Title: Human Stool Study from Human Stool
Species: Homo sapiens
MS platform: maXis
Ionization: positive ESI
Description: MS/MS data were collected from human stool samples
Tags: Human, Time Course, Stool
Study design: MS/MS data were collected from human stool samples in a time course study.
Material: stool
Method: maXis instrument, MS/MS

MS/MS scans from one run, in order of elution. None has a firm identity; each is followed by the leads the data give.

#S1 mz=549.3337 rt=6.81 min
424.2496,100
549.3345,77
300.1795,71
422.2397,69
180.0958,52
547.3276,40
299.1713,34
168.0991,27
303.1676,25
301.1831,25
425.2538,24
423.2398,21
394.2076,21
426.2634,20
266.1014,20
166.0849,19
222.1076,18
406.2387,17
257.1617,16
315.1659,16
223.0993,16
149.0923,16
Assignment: Tentative composition C32H43N4O4+. What was isolated is the M+2 isotope of that ion. (p = 0.71)

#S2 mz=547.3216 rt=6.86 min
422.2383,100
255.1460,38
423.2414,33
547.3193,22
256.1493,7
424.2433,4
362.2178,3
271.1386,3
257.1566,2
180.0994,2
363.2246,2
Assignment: Likely formula C32H42N4O4 ([M+H]+, ion C32H43N4O4+). Likely class: Tetrapyrroles and derivatives. (p = 0.80)

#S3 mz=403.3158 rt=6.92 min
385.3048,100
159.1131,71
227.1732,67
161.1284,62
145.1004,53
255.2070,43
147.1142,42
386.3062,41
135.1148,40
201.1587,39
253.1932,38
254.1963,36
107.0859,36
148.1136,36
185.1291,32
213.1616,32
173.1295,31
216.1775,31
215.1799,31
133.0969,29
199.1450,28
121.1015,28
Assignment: Composition C26H43O3+; not identified further. This scan alone may not settle the call. Some main peaks are unassigned, so the spectrum may be mixed.
